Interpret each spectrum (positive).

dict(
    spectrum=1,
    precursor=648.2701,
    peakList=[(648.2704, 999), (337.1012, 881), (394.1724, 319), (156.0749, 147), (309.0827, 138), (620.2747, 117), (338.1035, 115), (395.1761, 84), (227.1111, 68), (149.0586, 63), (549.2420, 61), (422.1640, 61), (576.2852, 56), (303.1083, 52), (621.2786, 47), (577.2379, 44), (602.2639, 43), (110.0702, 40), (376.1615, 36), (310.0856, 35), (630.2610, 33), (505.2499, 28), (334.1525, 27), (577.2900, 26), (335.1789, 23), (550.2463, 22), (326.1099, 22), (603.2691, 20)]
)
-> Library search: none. Tentative formulas, best first: C38H38N3O7+ 0.22. Mass differences fit CO to 620.2747. Elutes at 4.2 min.

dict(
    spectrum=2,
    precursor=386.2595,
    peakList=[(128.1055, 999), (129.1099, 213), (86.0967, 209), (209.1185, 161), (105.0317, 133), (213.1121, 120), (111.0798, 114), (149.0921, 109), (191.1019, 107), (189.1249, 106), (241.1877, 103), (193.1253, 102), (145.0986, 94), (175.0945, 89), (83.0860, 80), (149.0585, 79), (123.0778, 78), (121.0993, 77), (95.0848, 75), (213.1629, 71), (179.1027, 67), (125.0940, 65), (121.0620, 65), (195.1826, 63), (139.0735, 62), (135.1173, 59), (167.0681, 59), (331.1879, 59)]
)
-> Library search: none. Formula: undetermined. Low-mass fragments fit 135.1173 C10H15+, 86.0967 C5H12N+, 83.0860 C6H11+. Commonly read as 86.0967 (leucine or isoleucine immonium), though other structures fit. Elutes at 4.4 min.

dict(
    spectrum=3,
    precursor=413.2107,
    peakList=[(413.2103, 999, "C20H33N2O5S+ (precursor)"), (411.1948, 209), (165.0892, 139, "C10H13O2+"), (411.2326, 116), (95.0824, 105), (149.0965, 104, "C10H13O+"), (351.1365, 104, "C17H23N2O4S+"), (411.1631, 97), (410.2565, 96), (215.0183, 95), (209.1153, 93, "C12H17O3+"), (139.0718, 92, "C3H11N2O4+"), (191.0659, 91, "C6H11N2O5+"), (177.0858, 82, "C6H13N2O4+"), (123.0788, 80, "C8H11O+"), (153.0884, 78, "C9H13O2+"), (141.0910, 74, "C8H13O2+"), (175.1093, 74, "C12H15O+"), (107.0823, 72, "C3H11N2O2+"), (207.0995, 71, "C12H15O3+"), (147.1207, 69, "C8H19S+"), (157.0874, 69), (149.0591, 68, "C9H9O2+"), (296.0942, 68, "C14H18NO4S+"), (351.2084, 68, "C19H31N2O2S+"), (137.0596, 66, "C8H9O2+"), (285.1807, 65), (165.1241, 64, "C6H17N2O3+")]
)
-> Tentative composition C20H33N2O5S+. This scan alone may not settle the call. Confidence 0.75. Elutes at 4.4 min.

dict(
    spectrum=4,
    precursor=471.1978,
    peakList=[(261.1063, 999, "C13H18NaO4+"), (233.0750, 502, "C11H14NaO4+"), (309.1447, 316, "C18H22NaO3+"), (162.0665, 145), (235.0695, 145, "C14H12NaO2+"), (137.0572, 140), (262.1075, 131), (161.0558, 118, "C8H10NaO2+"), (277.1185, 107, "C17H18NaO2+"), (355.2577, 103), (310.1484, 96), (469.2744, 94), (135.0765, 86, "C7H12NaO+"), (133.0640, 84, "C9H9O+"), (229.0812, 83, "C12H14NaO3+"), (163.0713, 82, "C8H12NaO2+"), (234.0793, 78), (107.0853, 77, "C8H11+"), (183.1011, 70, "C10H15O3+"), (251.1245, 68), (179.1066, 65, "C11H15O2+"), (175.1101, 64), (167.1067, 62, "C10H15O2+"), (153.0876, 61, "C7H14NaO2+"), (161.1302, 61), (145.1018, 61, "C11H13+"), (255.0996, 60), (109.1009, 60, "C8H13+")]
)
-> C24H32NaO8+; most likely C24H32O8 as [M+Na]+. No structure assigned. This scan alone may not settle the call. Confidence 0.76. Elutes at 4.5 min.

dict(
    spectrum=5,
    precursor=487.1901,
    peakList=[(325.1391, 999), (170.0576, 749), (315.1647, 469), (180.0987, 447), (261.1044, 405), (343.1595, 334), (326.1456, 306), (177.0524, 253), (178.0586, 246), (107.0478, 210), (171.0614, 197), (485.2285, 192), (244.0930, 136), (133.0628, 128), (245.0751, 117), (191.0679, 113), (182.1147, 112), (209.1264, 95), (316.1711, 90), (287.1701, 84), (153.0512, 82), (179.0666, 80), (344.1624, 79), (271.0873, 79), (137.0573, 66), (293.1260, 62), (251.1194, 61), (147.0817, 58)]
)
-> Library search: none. Tentative formulas, best first: C25H31N2O6S+ 0.08. Mass differences fit C6H10O5 to 325.1391. Elutes at 4.6 min.

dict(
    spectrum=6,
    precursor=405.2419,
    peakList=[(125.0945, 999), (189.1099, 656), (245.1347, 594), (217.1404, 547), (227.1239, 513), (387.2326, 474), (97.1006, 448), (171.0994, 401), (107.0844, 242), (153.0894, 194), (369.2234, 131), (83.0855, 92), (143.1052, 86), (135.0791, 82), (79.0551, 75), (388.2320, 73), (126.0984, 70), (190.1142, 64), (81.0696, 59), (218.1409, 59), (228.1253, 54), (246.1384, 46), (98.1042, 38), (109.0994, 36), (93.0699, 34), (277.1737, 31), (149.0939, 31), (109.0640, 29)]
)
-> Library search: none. Tentative formulas, best first: C19H37N2O5S+ 0.36. Low-mass fragments fit 97.1006 C7H13+, 83.0855 C6H11+, 79.0551 C6H7+. Elutes at 4.7 min.

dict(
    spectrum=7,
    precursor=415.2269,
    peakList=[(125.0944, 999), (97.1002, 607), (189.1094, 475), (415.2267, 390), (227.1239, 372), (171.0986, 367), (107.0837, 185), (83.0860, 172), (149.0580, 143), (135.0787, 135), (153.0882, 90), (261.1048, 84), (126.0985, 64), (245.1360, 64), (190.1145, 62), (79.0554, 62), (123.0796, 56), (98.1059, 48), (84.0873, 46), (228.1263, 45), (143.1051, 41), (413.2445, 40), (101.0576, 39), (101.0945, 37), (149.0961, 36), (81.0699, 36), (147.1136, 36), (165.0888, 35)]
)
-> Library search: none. Formula: undetermined. Low-mass fragments fit 97.1002 C7H13+, 83.0860 C6H11+, 79.0554 C6H7+. Elutes at 4.8 min.

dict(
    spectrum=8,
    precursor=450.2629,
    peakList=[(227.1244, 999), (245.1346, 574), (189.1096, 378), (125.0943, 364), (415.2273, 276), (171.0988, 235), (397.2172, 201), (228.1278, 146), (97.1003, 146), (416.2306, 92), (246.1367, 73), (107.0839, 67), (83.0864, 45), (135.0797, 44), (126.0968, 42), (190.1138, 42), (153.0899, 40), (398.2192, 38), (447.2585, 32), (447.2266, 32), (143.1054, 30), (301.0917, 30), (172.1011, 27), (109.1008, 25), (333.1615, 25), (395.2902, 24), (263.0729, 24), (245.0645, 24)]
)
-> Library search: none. Tentative formulas, best first: C21H41NO7P+ 0.30. Low-mass fragments fit 97.1003 C7H13+. Elutes at 4.9 min.

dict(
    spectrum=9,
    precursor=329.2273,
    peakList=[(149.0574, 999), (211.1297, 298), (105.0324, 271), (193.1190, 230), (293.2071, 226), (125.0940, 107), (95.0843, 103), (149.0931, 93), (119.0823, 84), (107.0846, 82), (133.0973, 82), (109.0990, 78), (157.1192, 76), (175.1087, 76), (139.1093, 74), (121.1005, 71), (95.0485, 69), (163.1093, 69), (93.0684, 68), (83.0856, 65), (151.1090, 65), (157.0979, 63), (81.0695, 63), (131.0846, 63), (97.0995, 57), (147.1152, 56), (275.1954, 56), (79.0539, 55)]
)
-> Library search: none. Formula: undetermined. Low-mass fragments fit 97.0995 C7H13+, 83.0856 C6H11+. Elutes at 5.0 min.

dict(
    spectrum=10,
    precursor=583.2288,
    peakList=[(523.2073, 999, "C24H36NaO11+"), (583.2292, 995, "C26H40NaO13+ (precursor)"), (463.1888, 364), (201.1237, 240, "C12H18NaO+"), (143.0829, 235), (403.1665, 229, "C20H28NaO7+"), (581.3489, 199), (464.1915, 193), (343.1434, 179), (267.1508, 160), (524.2114, 153), (580.3484, 148), (581.2844, 109), (283.1272, 107, "C16H20NaO3+"), (95.0479, 100), (387.1975, 97), (159.1151, 96), (117.0681, 81), (369.1932, 72, "C19H29O7+"), (404.1660, 67), (125.0931, 66, "C6H14NaO+"), (183.1145, 62), (157.0990, 60), (580.3047, 59), (223.1056, 51, "C14H16NaO+"), (219.1372, 50, "C14H19O2+"), (202.1274, 49), (147.1131, 47)]
)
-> C26H40NaO13+; most likely C26H40O13 as [M+Na]+. No structure assigned. Confidence 0.70. Elutes at 5.0 min.

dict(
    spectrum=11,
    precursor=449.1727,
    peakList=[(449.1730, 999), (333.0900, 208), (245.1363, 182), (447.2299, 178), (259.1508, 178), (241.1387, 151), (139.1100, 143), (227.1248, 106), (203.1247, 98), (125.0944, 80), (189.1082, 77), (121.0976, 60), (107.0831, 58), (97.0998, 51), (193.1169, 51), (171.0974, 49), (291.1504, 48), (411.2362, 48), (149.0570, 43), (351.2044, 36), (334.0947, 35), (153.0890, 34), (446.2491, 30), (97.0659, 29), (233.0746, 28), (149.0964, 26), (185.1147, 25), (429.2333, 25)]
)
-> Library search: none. Formula: undetermined. Low-mass fragments fit 97.0998 C7H13+, 97.0659 C6H9O+. Elutes at 5.1 min.

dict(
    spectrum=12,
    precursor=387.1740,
    peakList=[(105.0688, 999, "C8H9+"), (85.0280, 324, "C4H5O2+"), (121.0639, 230, "C8H9O+"), (311.2171, 121), (93.0674, 107), (106.0715, 92), (387.1706, 86, "C21H27N2O3S+ (precursor)"), (95.0849, 85, "C7H11+"), (385.2603, 76), (144.1000, 74, "C7H14NO2+"), (149.0564, 74), (109.1009, 73, "C8H13+"), (105.0322, 69, "C7H5O+"), (129.0521, 68, "C6H9O3+"), (107.0849, 62, "C8H11+"), (121.0994, 55, "C9H13+"), (119.0455, 52, "C3H7N2O3+"), (123.0769, 47, "C3H11N2O3+"), (183.0973, 46), (97.0642, 44, "C6H9O+"), (151.1102, 43, "C10H15O+"), (135.1159, 41, "C10H15+"), (293.2045, 41), (91.0523, 40, "C7H7+"), (159.1163, 40, "C12H15+"), (125.0963, 38), (259.0699, 38), (181.1165, 36)]
)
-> C21H27N2O3S+; most likely C21H26N2O3S as [M+H]+. No structure assigned. Confidence 0.78. Elutes at 5.1 min.

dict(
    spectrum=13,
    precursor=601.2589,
    peakList=[(299.1345, 999), (300.1374, 255), (365.1304, 187), (285.1186, 113), (261.1056, 76, "C10H17N2O6+"), (303.1275, 61, "C11H19N4O6+"), (227.1233, 42, "C7H19N2O6+"), (243.1102, 38), (366.1333, 36), (301.1400, 36), (189.1087, 21), (271.1411, 21), (286.1235, 21), (599.3131, 21), (139.0730, 20)]
)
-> C33H37N4O7+; most likely C33H36N4O7 as [M+H]+. No structure assigned. Class: Tetrapyrroles and derivatives. This scan alone may not settle the call. Confidence 0.82. Elutes at 5.1 min.

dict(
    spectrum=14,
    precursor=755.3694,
    peakList=[(289.1503, 999), (755.3687, 714), (261.1555, 566), (354.1458, 554), (501.2087, 303), (402.2326, 280), (277.1508, 251), (727.3714, 228), (614.2885, 225), (606.3212, 213), (233.1606, 191, "C9H21N4O3+"), (290.1539, 177), (495.2198, 167), (578.3295, 164), (120.0781, 147), (355.1451, 142), (390.2350, 140), (382.1391, 137), (608.3101, 127), (318.1772, 124), (728.3795, 115), (467.2244, 113), (549.3026, 112), (249.1551, 95, "C9H21N4O4+"), (607.3176, 94), (150.0567, 94, "C5H12NO2S+"), (301.1505, 89), (502.2159, 89)]
)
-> C38H55N6O8S+; most likely C38H54N6O8S as [M+H]+. No structure assigned. Confidence 0.76. Elutes at 5.2 min.

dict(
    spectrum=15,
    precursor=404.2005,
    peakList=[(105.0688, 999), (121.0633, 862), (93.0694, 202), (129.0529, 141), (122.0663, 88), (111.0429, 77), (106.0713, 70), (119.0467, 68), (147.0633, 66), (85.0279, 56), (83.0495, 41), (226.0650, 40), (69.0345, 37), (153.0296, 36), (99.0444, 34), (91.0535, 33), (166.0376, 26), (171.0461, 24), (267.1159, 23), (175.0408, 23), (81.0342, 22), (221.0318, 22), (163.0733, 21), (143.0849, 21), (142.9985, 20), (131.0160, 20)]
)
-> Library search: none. Tentative formulas, best first: C21H30N3O3S+ 0.14. Elutes at 5.3 min.

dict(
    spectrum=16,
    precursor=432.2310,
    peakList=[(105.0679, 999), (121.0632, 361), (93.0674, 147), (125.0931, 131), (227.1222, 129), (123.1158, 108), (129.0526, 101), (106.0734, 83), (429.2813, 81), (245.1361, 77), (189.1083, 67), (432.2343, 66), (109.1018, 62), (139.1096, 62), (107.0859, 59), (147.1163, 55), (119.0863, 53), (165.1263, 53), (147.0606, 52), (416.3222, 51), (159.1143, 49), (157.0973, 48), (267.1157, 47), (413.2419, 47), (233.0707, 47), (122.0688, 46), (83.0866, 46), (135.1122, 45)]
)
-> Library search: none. Formula: undetermined. Low-mass fragments fit 109.1018 C8H13+, 107.0859 C8H11+. Elutes at 5.4 min.

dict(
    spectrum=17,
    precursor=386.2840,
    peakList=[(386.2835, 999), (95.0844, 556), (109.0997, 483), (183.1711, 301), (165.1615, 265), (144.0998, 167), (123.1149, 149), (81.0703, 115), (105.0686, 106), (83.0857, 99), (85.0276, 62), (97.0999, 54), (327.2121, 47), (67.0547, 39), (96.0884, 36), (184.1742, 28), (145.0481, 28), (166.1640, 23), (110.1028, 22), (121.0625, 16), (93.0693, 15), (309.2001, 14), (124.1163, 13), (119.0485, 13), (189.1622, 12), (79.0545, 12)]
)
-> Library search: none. Formula: undetermined. Low-mass fragments fit 97.0999 C7H13+, 83.0857 C6H11+, 81.0703 C6H9+, 67.0547 C5H7+. Elutes at 5.4 min.

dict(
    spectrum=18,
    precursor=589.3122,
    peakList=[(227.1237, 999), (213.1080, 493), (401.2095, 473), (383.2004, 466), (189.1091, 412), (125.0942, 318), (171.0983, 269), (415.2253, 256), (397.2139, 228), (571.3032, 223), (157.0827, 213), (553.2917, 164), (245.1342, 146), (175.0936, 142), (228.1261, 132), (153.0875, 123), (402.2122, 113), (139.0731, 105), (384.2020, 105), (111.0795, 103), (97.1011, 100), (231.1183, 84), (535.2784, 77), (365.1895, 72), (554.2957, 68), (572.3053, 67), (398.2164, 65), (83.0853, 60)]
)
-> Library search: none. Tentative formulas, best first: C34H46NaO7+ 0.23; C27H51NaO10P+ 0.11. Mass differences fit 2 H2O to 553.2917. Low-mass fragments fit 97.1011 C7H13+, 83.0853 C6H11+. Elutes at 5.7 min.

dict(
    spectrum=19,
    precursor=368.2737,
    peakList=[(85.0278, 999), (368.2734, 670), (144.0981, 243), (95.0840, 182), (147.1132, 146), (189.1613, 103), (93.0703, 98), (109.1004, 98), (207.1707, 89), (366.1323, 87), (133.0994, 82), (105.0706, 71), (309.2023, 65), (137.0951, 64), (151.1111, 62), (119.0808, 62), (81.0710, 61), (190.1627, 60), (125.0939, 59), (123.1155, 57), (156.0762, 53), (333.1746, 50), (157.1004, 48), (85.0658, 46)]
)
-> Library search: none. Formula: undetermined. Low-mass fragments fit 93.0703 C7H9+, 81.0710 C6H9+. Elutes at 5.7 min.

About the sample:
Sample origin: Homo sapiens
Mass spectrometer: maXis
Study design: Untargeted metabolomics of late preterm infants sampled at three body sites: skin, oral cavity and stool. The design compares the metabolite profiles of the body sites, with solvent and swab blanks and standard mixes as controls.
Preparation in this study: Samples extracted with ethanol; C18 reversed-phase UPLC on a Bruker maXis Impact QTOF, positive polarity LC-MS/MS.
Clinical group: healthy late preterm infant
Method: C18 RP-UPLC maXis Impact positive mode
Material: feces
